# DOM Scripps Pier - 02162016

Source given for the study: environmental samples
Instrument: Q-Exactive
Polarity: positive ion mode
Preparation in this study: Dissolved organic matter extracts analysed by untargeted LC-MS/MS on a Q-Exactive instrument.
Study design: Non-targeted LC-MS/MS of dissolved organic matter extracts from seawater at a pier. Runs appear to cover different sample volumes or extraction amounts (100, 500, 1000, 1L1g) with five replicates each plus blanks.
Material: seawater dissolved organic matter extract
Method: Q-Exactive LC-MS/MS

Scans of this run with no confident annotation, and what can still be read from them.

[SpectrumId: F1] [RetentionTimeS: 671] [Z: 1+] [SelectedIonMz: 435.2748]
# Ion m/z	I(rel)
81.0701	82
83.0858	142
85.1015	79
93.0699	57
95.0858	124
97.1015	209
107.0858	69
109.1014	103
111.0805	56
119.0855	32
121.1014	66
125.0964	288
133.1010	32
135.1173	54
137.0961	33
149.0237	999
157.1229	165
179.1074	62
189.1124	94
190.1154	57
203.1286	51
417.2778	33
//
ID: C25H39O6+; most likely C25H38O6 as [M+H]+. No structure assigned.
Peak assignments: 203.1286 = C10H19O4+; 189.1124 = C9H17O4+; 179.1074 = C11H15O2+; 157.1229 = C9H17O2+; 149.0237 = C8H5O3+; 135.1173 = C10H15+; 125.0964 = C8H13O+; 121.1014 = C9H13+; 111.0805 = C7H11O+; 109.1014 = C8H13+; 107.0858 = C8H11+; 97.1015 = C7H13+; 95.0858 = C7H11+; 93.0699 = C7H9+; 85.1015 = C6H13+; 83.0858 = C6H11+; 81.0701 = C6H9+

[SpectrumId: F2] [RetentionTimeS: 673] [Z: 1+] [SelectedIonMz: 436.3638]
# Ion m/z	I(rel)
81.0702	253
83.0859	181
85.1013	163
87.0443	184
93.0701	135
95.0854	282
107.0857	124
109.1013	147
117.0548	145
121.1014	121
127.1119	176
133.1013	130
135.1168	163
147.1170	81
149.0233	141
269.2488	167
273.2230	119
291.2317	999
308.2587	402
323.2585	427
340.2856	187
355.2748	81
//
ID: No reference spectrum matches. Formula candidates: C23H50NO6+ (74% of fragment height). Low-mass fragments fit 147.1170 C11H15+, 135.1168 C10H15+, 133.1013 C10H13+, 127.1119 C8H15O+, 121.1014 C9H13+, 117.0548 C5H9O3+, 109.1013 C8H13+, 107.0857 C8H11+, 95.0854 C7H11+, 93.0701 C7H9+, 87.0443 C4H7O2+, 85.1013 C6H13+, 83.0859 C6H11+, 81.0702 C6H9+.

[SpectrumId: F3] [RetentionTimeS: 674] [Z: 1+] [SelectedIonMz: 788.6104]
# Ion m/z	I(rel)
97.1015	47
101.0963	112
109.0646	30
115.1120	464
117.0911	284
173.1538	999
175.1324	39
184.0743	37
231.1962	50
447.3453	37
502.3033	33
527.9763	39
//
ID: C40H86NO13+; most likely C40H82O13 as [M+NH4]+. No structure assigned. Likely class: Organooxygen compounds.
Chance of each structure for C40H82O13 [M+NH4]+: CCCCOCC(C)OCC(C)OCC(C)OCC(C)OCC(C)OCC(C)OCC(C)OCC(C)OCC(C)OCC(C)OCC(C)OCC(C)O (0.49); CCCCOC(C)COC(C)COC(C)COC(C)COC(C)COC(C)COC(C)COC(C)COC(C)COC(C)COC(C)COC(C)CO (0.15); something else (0.36)
Peak assignments: 231.1962 = C13H27O3+; 173.1538 = C10H21O2+; 117.0911 = C6H13O2+; 115.1120 = C7H15O+; 101.0963 = C6H13O+; 97.1015 = C7H13+

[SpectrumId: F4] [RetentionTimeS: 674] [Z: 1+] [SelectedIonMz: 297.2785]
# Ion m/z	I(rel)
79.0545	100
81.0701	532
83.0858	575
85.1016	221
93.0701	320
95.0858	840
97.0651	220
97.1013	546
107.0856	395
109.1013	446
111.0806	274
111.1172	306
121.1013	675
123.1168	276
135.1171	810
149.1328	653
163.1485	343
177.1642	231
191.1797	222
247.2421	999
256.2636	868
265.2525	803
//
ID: C19H37O2+; most likely C19H36O2 as [M+H]+. No structure assigned. Likely class: Fatty Acyls.
Peak assignments: 265.2525 = C18H33O+; 247.2421 = C18H31+; 163.1485 = C12H19+; 149.1328 = C11H17+; 135.1171 = C10H15+; 123.1168 = C9H15+; 121.1013 = C9H13+; 111.1172 = C8H15+; 111.0806 = C7H11O+; 109.1013 = C8H13+; 107.0856 = C8H11+; 97.1013 = C7H13+; 97.0651 = C6H9O+; 95.0858 = C7H11+; 93.0701 = C7H9+; 85.1016 = C6H13+; 83.0858 = C6H11+; 81.0701 = C6H9+; 79.0545 = C6H7+

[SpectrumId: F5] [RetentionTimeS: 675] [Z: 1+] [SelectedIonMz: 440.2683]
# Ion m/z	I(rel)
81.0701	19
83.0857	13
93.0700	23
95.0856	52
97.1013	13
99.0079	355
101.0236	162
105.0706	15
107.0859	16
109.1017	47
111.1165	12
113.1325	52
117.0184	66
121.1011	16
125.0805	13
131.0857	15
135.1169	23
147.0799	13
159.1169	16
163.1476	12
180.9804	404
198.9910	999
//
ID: [M+NH4]+ of C20H38O7S; best candidate, uncertain: Docusate, CCCCC(CC)COC(=O)CC(C(=O)OCC(CC)CCCC)S(=O)(=O)O. Likely class: Fatty Acyls.
Chance of each structure for C20H38O7S [M+NH4]+: Docusate, CCCCC(CC)COC(=O)CC(C(=O)OCC(CC)CCCC)S(=O)(=O)O (0.65); 1,4-di(octan-3-yloxy)-1,4-dioxobutane-2-sulfonic acid, CCCCCC(CC)OC(=O)CC(C(=O)OC(CC)CCCCC)S(=O)(=O)O (0.04); 1,4-dioctoxy-1,4-dioxobutane-2-sulfonic acid, CCCCCCCCOC(=O)CC(C(=O)OCCCCCCCC)S(=O)(=O)O (0.03); something else (0.28)
Peak assignments: 198.9910 = C4H7O7S+; 180.9804 = C4H5O6S+; 117.0184 = C4H5O4+; 113.1325 = C8H17+; 109.1017 = C8H13+; 101.0236 = C4H5O3+; 99.0079 = C4H3O3+; 95.0856 = C7H11+

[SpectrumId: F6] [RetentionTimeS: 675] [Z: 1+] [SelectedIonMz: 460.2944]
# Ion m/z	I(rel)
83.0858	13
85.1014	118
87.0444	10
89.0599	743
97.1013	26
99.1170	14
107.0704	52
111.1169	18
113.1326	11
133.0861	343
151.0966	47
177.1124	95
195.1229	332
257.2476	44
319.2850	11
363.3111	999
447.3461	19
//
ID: [M+NH4]+ of C20H42O8S; probably CCCCCCCCCCCCOCCOCCOCCOCCOS(=O)(=O)O or a near isomer. Likely class: Organic sulfuric acids and derivatives.
Chance of each structure for C20H42O8S [M+NH4]+: CCCCCCCCCCCCOCCOCCOCCOCCOS(=O)(=O)O (0.75); something else (0.25)
Peak assignments: 363.3111 = C20H43O5+; 257.2476 = C16H33O2+; 195.1229 = C8H19O5+; 177.1124 = C8H17O4+; 151.0966 = C6H15O4+; 133.0861 = C6H13O3+; 107.0704 = C4H11O3+; 89.0599 = C4H9O2+; 85.1014 = C6H13+

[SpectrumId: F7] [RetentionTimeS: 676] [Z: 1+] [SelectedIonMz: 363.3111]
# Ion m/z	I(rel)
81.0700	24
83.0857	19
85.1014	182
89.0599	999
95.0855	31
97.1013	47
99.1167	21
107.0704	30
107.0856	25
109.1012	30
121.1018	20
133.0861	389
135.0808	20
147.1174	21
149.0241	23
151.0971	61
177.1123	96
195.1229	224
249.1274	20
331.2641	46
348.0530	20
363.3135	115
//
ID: [M+H]+ of C20H42O5; a weak lead is 3,6,9,12-Tetraoxatetracosan-1-ol, CCCCCCCCCCCCOCCOCCOCCOCCO or something close to it. Likely class: Organooxygen compounds.
Chance of each structure for C20H42O5 [M+H]+: 3,6,9,12-Tetraoxatetracosan-1-ol, CCCCCCCCCCCCOCCOCCOCCOCCO (0.30); 2-[2-[2-[2-(3-methylundecoxy)ethoxy]ethoxy]ethoxy]ethanol, CCCCCCCCC(C)CCOCCOCCOCCOCCO (0.03); something else (0.67)
Peak assignments: 363.3135 = C20H43O5+ (precursor); 195.1229 = C8H19O5+; 151.0971 = C6H15O4+; 97.1013 = C7H13+; 85.1014 = C6H13+

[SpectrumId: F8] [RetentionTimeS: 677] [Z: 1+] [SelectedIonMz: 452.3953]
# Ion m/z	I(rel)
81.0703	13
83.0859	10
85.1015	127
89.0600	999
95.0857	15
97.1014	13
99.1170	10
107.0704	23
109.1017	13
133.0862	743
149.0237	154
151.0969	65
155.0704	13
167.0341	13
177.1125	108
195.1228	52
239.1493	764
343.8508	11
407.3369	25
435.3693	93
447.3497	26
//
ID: [M+NH4]+ of C24H50O6; probably CCCCCCCCCCCCCCOCCOCCOCCOCCOCCO or a near isomer. Likely class: Organooxygen compounds.
Chance of each structure for C24H50O6 [M+NH4]+: CCCCCCCCCCCCCCOCCOCCOCCOCCOCCO (0.74); something else (0.26)
Peak assignments: 435.3693 = C24H51O6+; 239.1493 = C10H23O6+; 195.1228 = C8H19O5+; 151.0969 = C6H15O4+; 85.1015 = C6H13+

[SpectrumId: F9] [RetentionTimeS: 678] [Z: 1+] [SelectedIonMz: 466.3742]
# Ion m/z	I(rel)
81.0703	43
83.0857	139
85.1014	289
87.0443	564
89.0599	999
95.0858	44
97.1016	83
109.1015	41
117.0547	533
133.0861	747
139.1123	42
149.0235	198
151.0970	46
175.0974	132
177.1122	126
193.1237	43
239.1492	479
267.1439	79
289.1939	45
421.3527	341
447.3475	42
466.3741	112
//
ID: [M+NH4]+ of C24H48O7; a weak lead is CCCCCCCCCCCCCOCCOCCOCCOCCOCC(=O)OC or something close to it.
Chance of each structure for C24H48O7 [M+NH4]+: CCCCCCCCCCCCCOCCOCCOCCOCCOCC(=O)OC (0.29); something else (0.71)
Peak assignments: 466.3741 = C24H52NO7+ (precursor); 421.3527 = C23H49O6+; 267.1439 = C11H23O7+; 239.1492 = C10H23O6+; 175.0974 = C8H15O4+; 151.0970 = C6H15O4+; 139.1123 = C9H15O+; 117.0547 = C5H9O3+; 109.1015 = C8H13+; 97.1016 = C7H13+; 95.0858 = C7H11+; 87.0443 = C4H7O2+; 85.1014 = C6H13+; 83.0857 = C6H11+; 81.0703 = C6H9+

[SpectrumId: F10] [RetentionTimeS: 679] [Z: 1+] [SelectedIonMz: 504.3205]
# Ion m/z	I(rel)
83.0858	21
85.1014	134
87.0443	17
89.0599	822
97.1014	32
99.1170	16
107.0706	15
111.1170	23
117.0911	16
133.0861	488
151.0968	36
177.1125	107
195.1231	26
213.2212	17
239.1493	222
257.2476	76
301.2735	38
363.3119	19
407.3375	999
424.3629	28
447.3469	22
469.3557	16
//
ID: [M+NH4]+ of C22H46O9S; probably C12-alkyl-5-ethoxy-sulfate, CCCCCCCCCCCCOCCOCCOCCOCCOCCOS(=O)(=O)O or a near isomer. Likely class: Organic sulfuric acids and derivatives.
Chance of each structure for C22H46O9S [M+NH4]+: C12-alkyl-5-ethoxy-sulfate, CCCCCCCCCCCCOCCOCCOCCOCCOCCOS(=O)(=O)O (0.74); something else (0.26)
Peak assignments: 407.3375 = C22H47O6+; 257.2476 = C16H33O2+; 239.1493 = C10H23O6+; 177.1125 = C8H17O4+; 133.0861 = C6H13O3+; 89.0599 = C4H9O2+; 85.1014 = C6H13+

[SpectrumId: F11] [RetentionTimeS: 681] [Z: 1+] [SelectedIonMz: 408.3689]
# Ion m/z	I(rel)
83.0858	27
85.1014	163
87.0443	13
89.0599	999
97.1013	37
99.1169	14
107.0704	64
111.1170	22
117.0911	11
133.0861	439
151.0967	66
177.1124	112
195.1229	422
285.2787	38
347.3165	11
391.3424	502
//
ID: [M+NH4]+ of C22H46O5; a weak lead is 2-[2-[2-(2-tetradecoxyethoxy)ethoxy]ethoxy]ethanol, CCCCCCCCCCCCCCOCCOCCOCCOCCO or something close to it. Likely class: Organooxygen compounds.
Chance of each structure for C22H46O5 [M+NH4]+: 2-[2-[2-(2-tetradecoxyethoxy)ethoxy]ethoxy]ethanol, CCCCCCCCCCCCCCOCCOCCOCCOCCO (0.69); something else (0.31)
Peak assignments: 391.3424 = C22H47O5+; 195.1229 = C8H19O5+; 151.0967 = C6H15O4+; 107.0704 = C4H11O3+; 85.1014 = C6H13+

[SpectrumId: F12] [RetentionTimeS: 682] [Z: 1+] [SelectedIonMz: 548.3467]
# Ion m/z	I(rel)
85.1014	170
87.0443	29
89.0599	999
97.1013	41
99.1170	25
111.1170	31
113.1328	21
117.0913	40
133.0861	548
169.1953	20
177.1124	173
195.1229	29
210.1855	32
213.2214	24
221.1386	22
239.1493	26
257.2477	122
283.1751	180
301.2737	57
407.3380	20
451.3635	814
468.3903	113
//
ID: [M+NH4]+ of C24H50O10S; a weak lead is CCCCCCCCCCCCOCCOCCOCCOCCOCCOCCOS(=O)(=O)O or something close to it.
Chance of each structure for C24H50O10S [M+NH4]+: CCCCCCCCCCCCOCCOCCOCCOCCOCCOCCOS(=O)(=O)O (0.70); something else (0.30)
Peak assignments: 451.3635 = C24H51O7+; 301.2737 = C18H37O3+; 283.1751 = C12H27O7+; 257.2477 = C16H33O2+; 177.1124 = C8H17O4+; 133.0861 = C6H13O3+; 97.1013 = C7H13+; 89.0599 = C4H9O2+; 85.1014 = C6H13+

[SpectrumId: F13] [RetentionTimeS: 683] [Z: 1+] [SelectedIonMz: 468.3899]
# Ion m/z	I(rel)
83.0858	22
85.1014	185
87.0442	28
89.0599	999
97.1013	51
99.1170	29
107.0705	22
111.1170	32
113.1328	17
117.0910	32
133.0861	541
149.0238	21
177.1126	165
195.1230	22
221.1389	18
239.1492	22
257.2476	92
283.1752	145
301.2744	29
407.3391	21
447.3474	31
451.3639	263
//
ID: C24H54NO7+; most likely C24H50O7 as [M+NH4]+. No structure assigned. Likely class: Organooxygen compounds.
Chance of each structure for C24H50O7 [M+NH4]+: Hexaethylene glycol monododecyl ether, CCCCCCCCCCCCOCCOCCOCCOCCOCCOCCO (0.20); CCCCCCCCCCC(C)OCCOCCOCCOCCOCCOCCO (in silico) (0.05); something else (0.75)
Peak assignments: 451.3639 = C24H51O7+; 283.1752 = C12H27O7+; 257.2476 = C16H33O2+; 97.1013 = C7H13+; 85.1014 = C6H13+

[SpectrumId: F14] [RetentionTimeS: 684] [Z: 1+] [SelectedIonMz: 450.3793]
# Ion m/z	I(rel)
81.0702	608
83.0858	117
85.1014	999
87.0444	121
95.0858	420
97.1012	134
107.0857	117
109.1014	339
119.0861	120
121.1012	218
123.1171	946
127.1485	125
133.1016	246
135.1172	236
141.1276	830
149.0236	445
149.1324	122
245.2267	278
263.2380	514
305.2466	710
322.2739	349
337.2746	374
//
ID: C24H52NO6+; most likely C24H48O6 as [M+NH4]+. No structure assigned. A better scan would help confirm this.
Chance of each structure for C24H48O6 [M+NH4]+: 2-[2-[2-(2-hydroxyethoxy)ethoxy]ethoxy]ethyl hexadecanoate, CCCCCCCCCCCCCCCC(=O)OCCOCCOCCOCCO (0.45); something else (0.55)
Peak assignments: 337.2746 = C21H37O3+; 245.2267 = C18H29+; 149.1324 = C11H17+; 141.1276 = C9H17O+; 135.1172 = C10H15+; 133.1016 = C10H13+; 127.1485 = C9H19+; 123.1171 = C9H15+; 121.1012 = C9H13+; 119.0861 = C9H11+; 109.1014 = C8H13+; 107.0857 = C8H11+; 97.1012 = C7H13+; 95.0858 = C7H11+; 87.0444 = C4H7O2+; 85.1014 = C6H13+; 83.0858 = C6H11+; 81.0702 = C6H9+

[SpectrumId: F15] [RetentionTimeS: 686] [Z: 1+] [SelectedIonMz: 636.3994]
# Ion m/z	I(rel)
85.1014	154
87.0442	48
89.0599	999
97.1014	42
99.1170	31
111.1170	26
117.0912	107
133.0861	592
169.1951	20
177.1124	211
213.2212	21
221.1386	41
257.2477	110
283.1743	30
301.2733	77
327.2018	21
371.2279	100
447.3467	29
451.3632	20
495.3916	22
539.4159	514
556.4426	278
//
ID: [M+NH4]+ of C28H58O12S; probably CCCCCCCCCCCCOCCOCCOCCOCCOCCOCCOCCOCCOS(=O)(=O)O or a near isomer. Likely class: Organic sulfuric acids and derivatives.
Chance of each structure for C28H58O12S [M+NH4]+: CCCCCCCCCCCCOCCOCCOCCOCCOCCOCCOCCOCCOS(=O)(=O)O (0.72); something else (0.28)
Peak assignments: 539.4159 = C28H59O9+; 371.2279 = C16H35O9+; 301.2733 = C18H37O3+; 257.2477 = C16H33O2+; 221.1386 = C10H21O5+; 177.1124 = C8H17O4+; 133.0861 = C6H13O3+; 117.0912 = C6H13O2+; 97.1014 = C7H13+; 89.0599 = C4H9O2+; 87.0442 = C4H7O2+; 85.1014 = C6H13+

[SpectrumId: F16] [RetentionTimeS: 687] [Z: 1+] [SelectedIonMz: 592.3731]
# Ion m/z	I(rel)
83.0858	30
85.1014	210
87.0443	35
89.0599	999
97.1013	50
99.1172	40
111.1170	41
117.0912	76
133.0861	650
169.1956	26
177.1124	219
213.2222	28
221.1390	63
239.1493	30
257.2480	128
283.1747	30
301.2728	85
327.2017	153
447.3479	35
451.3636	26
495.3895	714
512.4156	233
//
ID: [M+NH4]+ of C26H54O11S; a weak lead is CCCCCCCCCCCCOCCOCCOCCOCCOCCOCCOCCOS(=O)(=O)O or something close to it.
Chance of each structure for C26H54O11S [M+NH4]+: CCCCCCCCCCCCOCCOCCOCCOCCOCCOCCOCCOS(=O)(=O)O (0.57); something else (0.43)
Peak assignments: 495.3895 = C26H55O8+; 327.2017 = C14H31O8+; 257.2480 = C16H33O2+; 221.1390 = C10H21O5+; 177.1124 = C8H17O4+; 133.0861 = C6H13O3+; 117.0912 = C6H13O2+; 111.1170 = C8H15+; 99.1172 = C7H15+; 97.1013 = C7H13+; 89.0599 = C4H9O2+; 85.1014 = C6H13+

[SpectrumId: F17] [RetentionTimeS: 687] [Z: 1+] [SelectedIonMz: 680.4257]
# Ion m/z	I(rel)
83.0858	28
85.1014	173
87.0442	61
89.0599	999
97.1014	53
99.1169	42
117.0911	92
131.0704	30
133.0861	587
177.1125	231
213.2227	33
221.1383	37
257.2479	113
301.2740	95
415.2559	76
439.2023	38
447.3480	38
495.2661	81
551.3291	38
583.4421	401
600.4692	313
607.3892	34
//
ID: [M+NH4]+ of C30H62O13S; a weak lead is CCCCCCCCCCCCOCCOCCOCCOCCOCCOCCOCCOCCOCCOS(=O)(=O)O or something close to it. Likely class: Organic sulfuric acids and derivatives.
Chance of each structure for C30H62O13S [M+NH4]+: CCCCCCCCCCCCOCCOCCOCCOCCOCCOCCOCCOCCOCCOS(=O)(=O)O (0.59); something else (0.41)
Peak assignments: 583.4421 = C30H63O10+; 415.2559 = C18H39O10+; 301.2740 = C18H37O3+; 257.2479 = C16H33O2+; 177.1125 = C8H17O4+; 133.0861 = C6H13O3+; 117.0911 = C6H13O2+; 99.1169 = C7H15+; 97.1014 = C7H13+; 89.0599 = C4H9O2+; 87.0442 = C4H7O2+; 85.1014 = C6H13+

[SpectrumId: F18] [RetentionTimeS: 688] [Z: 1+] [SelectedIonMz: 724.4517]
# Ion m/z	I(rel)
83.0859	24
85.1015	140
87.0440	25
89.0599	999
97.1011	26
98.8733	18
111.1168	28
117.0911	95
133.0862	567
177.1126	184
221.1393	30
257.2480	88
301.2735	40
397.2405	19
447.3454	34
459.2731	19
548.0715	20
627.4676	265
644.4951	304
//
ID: [M+NH4]+ of C32H66O14S; a weak lead is CCCCCCCCCCCCOCCOCCOCCOCCOCCOCCOCCOCCOCCOCCOS(=O)(=O)O or something close to it. Likely class: Organic sulfuric acids and derivatives.
Chance of each structure for C32H66O14S [M+NH4]+: CCCCCCCCCCCCOCCOCCOCCOCCOCCOCCOCCOCCOCCOCCOS(=O)(=O)O (0.66); something else (0.34)
Peak assignments: 627.4676 = C32H67O11+; 301.2735 = C18H37O3+; 257.2480 = C16H33O2+; 177.1126 = C8H17O4+; 133.0862 = C6H13O3+; 117.0911 = C6H13O2+; 89.0599 = C4H9O2+; 85.1015 = C6H13+

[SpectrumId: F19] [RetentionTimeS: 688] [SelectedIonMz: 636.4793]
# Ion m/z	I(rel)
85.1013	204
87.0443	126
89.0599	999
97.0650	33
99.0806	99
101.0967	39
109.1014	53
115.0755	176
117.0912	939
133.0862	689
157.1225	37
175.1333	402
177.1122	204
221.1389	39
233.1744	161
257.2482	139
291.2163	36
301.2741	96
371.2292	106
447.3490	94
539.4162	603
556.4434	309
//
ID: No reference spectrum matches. No confident formula. Low-mass fragments fit 133.0862 C6H13O3+, 117.0912 C6H13O2+, 115.0755 C6H11O2+, 109.1014 C8H13+, 99.0806 C6H11O+, 89.0599 C4H9O2+, 87.0443 C4H7O2+, 85.1013 C6H13+.

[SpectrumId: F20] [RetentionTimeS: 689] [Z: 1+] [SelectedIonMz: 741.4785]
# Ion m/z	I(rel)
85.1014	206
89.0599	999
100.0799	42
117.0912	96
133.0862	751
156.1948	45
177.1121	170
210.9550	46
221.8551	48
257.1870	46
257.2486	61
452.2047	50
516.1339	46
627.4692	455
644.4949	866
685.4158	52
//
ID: Ion formula probably C32H73N2O14S+. This ion alone may not settle the call.
Peak assignments: 257.2486 = C16H33O2+; 257.1870 = C13H25N2O3+; 210.9550 = C4H3O8S+; 177.1121 = C8H17O4+; 133.0862 = C6H13O3+; 117.0912 = C6H13O2+; 89.0599 = C4H9O2+; 85.1014 = C6H13+

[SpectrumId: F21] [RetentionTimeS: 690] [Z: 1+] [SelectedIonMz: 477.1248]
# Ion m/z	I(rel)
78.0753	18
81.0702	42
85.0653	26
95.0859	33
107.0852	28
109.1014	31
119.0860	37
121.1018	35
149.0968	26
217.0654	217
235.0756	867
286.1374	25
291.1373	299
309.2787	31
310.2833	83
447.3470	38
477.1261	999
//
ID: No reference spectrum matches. Formula candidates: C30H22O4P+ (78% of fragment height). If right, neutral C30H21O4P, [M+H]+. Under C30H22O4P+: fragments: 217.0654 C16H9O+, 119.0860 C9H11+, 81.0702 C6H9+.

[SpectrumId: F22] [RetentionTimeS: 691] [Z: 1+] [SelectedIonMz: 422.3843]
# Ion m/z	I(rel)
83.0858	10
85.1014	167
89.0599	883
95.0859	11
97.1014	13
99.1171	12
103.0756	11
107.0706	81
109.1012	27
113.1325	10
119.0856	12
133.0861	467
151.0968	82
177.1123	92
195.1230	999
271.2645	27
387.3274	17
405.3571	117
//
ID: [M+NH4]+ of C23H48O5; a weak lead is 2-[2-[2-(2-pentadecoxyethoxy)ethoxy]ethoxy]ethanol, CCCCCCCCCCCCCCCOCCOCCOCCOCCO or something close to it. Likely class: Organooxygen compounds.
Chance of each structure for C23H48O5 [M+NH4]+: 2-[2-[2-(2-pentadecoxyethoxy)ethoxy]ethoxy]ethanol, CCCCCCCCCCCCCCCOCCOCCOCCOCCO (0.51); something else (0.49)
Peak assignments: 405.3571 = C23H49O5+; 195.1230 = C8H19O5+; 151.0968 = C6H15O4+; 107.0706 = C4H11O3+; 85.1014 = C6H13+
